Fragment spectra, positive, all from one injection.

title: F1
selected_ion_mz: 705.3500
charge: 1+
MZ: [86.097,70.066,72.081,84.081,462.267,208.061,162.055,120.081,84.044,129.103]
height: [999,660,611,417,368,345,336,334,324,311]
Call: Small ions: 120.081 C8H10N+, 86.097 C5H12N+, 84.081 C5H10N+, 84.044 C4H6NO+, 72.081 C4H10N+, 70.066 C4H8N+. Commonly read as 120.081 (phenylalanine immonium), 86.097 (leucine or isoleucine immonium), 84.081 (lysine or pipecolate immonium), though other structures fit. Formula: undetermined. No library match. Retention 284 s.

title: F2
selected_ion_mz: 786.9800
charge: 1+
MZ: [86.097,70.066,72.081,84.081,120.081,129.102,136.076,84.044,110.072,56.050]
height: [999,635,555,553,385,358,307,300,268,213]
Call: Small ions: 136.076 C8H10NO+, 120.081 C8H10N+, 110.072 C5H8N3+, 86.097 C5H12N+, 84.081 C5H10N+, 84.044 C4H6NO+, 72.081 C4H10N+, 70.066 C4H8N+, 56.050 C3H6N+. Commonly read as 136.076 (tyrosine immonium), 120.081 (phenylalanine immonium), 110.072 (histidine immonium), though other structures fit. Formula: undetermined. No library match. Retention 313 s.

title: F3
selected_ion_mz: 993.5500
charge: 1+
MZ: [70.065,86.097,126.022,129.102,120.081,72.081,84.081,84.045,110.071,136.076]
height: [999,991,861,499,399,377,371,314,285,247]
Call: Small ions: 136.076 C8H10NO+, 120.081 C8H10N+, 110.071 C5H8N3+, 86.097 C5H12N+, 84.081 C5H10N+, 84.045 C4H6NO+, 72.081 C4H10N+, 70.065 C4H8N+. Commonly read as 136.076 (tyrosine immonium), 120.081 (phenylalanine immonium), 110.071 (histidine immonium), though other structures fit. Formula: undetermined. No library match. Retention 236 s.

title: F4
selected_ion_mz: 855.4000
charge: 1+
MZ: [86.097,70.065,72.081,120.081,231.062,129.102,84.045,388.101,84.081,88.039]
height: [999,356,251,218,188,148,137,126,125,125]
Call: Small ions: 120.081 C8H10N+, 88.039 C3H6NO2+, 86.097 C5H12N+, 84.081 C5H10N+, 84.045 C4H6NO+, 72.081 C4H10N+, 70.065 C4H8N+. Commonly read as 120.081 (phenylalanine immonium), 86.097 (leucine or isoleucine immonium), 70.065 (proline immonium), though other structures fit. Formula: undetermined. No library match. Retention 234 s.

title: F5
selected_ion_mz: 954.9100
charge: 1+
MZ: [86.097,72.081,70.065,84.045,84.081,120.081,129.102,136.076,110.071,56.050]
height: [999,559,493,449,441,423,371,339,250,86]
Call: Small ions: 136.076 C8H10NO+, 120.081 C8H10N+, 110.071 C5H8N3+, 86.097 C5H12N+, 84.081 C5H10N+, 84.045 C4H6NO+, 72.081 C4H10N+, 70.065 C4H8N+, 56.050 C3H6N+. Commonly read as 136.076 (tyrosine immonium), 120.081 (phenylalanine immonium), 110.071 (histidine immonium), though other structures fit. Formula: undetermined. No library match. Retention 306 s.

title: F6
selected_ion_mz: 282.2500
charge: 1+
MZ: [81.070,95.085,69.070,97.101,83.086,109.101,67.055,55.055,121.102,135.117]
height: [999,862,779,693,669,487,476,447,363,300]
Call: Small ions: 81.070 C6H9+, 69.070 C5H9+, 67.055 C5H7+, 55.055 C4H7+. Formula: undetermined. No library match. Retention 446 s.

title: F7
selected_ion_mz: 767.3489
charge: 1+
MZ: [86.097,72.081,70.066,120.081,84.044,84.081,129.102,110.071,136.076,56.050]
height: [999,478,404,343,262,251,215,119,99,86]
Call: Small ions: 136.076 C8H10NO+, 120.081 C8H10N+, 110.071 C5H8N3+, 86.097 C5H12N+, 84.081 C5H10N+, 84.044 C4H6NO+, 72.081 C4H10N+, 70.066 C4H8N+, 56.050 C3H6N+. Commonly read as 120.081 (phenylalanine immonium), 86.097 (leucine or isoleucine immonium), 84.081 (lysine or pipecolate immonium), though other structures fit. Formula: undetermined. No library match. Retention 335 s.

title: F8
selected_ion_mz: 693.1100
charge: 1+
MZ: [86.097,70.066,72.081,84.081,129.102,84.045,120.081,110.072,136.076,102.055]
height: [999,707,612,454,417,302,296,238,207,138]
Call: Small ions: 136.076 C8H10NO+, 120.081 C8H10N+, 102.055 C4H8NO2+, 86.097 C5H12N+, 84.081 C5H10N+, 84.045 C4H6NO+, 72.081 C4H10N+, 70.066 C4H8N+. Commonly read as 136.076 (tyrosine immonium), 120.081 (phenylalanine immonium), 86.097 (leucine or isoleucine immonium), though other structures fit. Formula: undetermined. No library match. Retention 266 s.

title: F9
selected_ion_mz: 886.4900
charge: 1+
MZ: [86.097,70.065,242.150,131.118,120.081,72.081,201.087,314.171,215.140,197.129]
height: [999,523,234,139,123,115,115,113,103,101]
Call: Small ions: 131.118 C6H15N2O+, 120.081 C8H10N+, 86.097 C5H12N+, 72.081 C4H10N+, 70.065 C4H8N+. Commonly read as 86.097 (leucine or isoleucine immonium), 70.065 (proline immonium), though other structures fit. Formula: undetermined. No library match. Retention 192 s.

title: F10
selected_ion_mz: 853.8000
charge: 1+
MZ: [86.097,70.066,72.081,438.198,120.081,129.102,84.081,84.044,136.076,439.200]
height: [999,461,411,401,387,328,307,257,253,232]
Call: Small ions: 136.076 C8H10NO+, 120.081 C8H10N+, 86.097 C5H12N+, 84.081 C5H10N+, 84.044 C4H6NO+, 72.081 C4H10N+, 70.066 C4H8N+. Commonly read as 136.076 (tyrosine immonium), 120.081 (phenylalanine immonium), 86.097 (leucine or isoleucine immonium), though other structures fit. Formula: undetermined. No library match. Retention 331 s.

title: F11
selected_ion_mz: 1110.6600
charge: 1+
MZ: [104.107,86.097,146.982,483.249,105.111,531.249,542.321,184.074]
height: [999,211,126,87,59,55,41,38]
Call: Tentative composition C56H100N2NaO14P2+. The selected precursor is its M+1 isotope peak. Estimated probability 0.79. Retention 361 s.

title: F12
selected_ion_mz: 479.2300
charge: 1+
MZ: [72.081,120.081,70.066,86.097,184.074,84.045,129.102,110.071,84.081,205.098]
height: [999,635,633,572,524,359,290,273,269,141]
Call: Small ions: 120.081 C8H10N+, 110.071 C5H8N3+, 86.097 C5H12N+, 84.081 C5H10N+, 84.045 C4H6NO+, 72.081 C4H10N+, 70.066 C4H8N+. Commonly read as 120.081 (phenylalanine immonium), 110.071 (histidine immonium), 84.081 (lysine or pipecolate immonium), though other structures fit. Formula: undetermined. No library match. Retention 67 s.

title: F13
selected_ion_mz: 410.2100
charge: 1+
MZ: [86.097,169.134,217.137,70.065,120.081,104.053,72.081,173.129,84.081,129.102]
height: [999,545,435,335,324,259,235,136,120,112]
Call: [M+H]+ of C20H31N3O4S; a weak lead is Ile-Met-Phe, CCC(C)C(N)C(=O)NC(CCSC)C(=O)NC(Cc1ccccc1)C(=O)O or something close to it. Likely class: Polypeptides. Estimated probability 0.52. Retention 189 s.
Assigned peaks: 70.065 = C4H8N+; 72.081 = C4H10N+; 84.081 = C5H10N+; 86.097 = C5H12N+; 104.053 = C4H10NS+; 120.081 = C8H10N+; 169.134 = C9H17N2O+; 173.129 = C8H17N2O2+; 217.137 = C10H21N2OS+ (C10H11NO3 lost)
Structure candidates for C20H31N3O4S [M+H]+, most likely first: Ile-Met-Phe, CCC(C)C(N)C(=O)NC(CCSC)C(=O)NC(Cc1ccccc1)C(=O)O: 0.12; Leu-Met-Phe, CSCCC(NC(=O)C(N)CC(C)C)C(=O)NC(Cc1ccccc1)C(=O)O: 0.07; something else: 0.81

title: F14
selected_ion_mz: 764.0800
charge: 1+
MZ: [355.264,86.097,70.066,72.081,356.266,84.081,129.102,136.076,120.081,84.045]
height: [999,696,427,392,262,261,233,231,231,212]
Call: Small ions: 136.076 C8H10NO+, 120.081 C8H10N+, 86.097 C5H12N+, 84.081 C5H10N+, 84.045 C4H6NO+, 72.081 C4H10N+, 70.066 C4H8N+. Commonly read as 136.076 (tyrosine immonium), 120.081 (phenylalanine immonium), 86.097 (leucine or isoleucine immonium), though other structures fit. Formula: undetermined. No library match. Retention 299 s.

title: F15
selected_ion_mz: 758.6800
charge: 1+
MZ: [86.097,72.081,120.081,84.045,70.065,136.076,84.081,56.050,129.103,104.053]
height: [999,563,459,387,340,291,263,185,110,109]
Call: Small ions: 136.076 C8H10NO+, 120.081 C8H10N+, 86.097 C5H12N+, 84.081 C5H10N+, 84.045 C4H6NO+, 72.081 C4H10N+, 70.065 C4H8N+, 56.050 C3H6N+. Commonly read as 136.076 (tyrosine immonium), 120.081 (phenylalanine immonium), 86.097 (leucine or isoleucine immonium), though other structures fit. Formula: undetermined. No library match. Retention 340 s.

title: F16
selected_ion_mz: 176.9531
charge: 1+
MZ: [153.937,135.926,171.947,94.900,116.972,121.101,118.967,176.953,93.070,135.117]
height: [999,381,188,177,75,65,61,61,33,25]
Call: Likely inorganic or metal-containing ion. Estimated probability 0.80. Retention 449 s.

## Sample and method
Species: Mus musculus
Instrument: Q Exactive
Sample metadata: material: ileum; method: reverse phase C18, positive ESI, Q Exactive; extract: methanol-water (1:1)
Data set: ABX 3D Mouse Plates 1-16
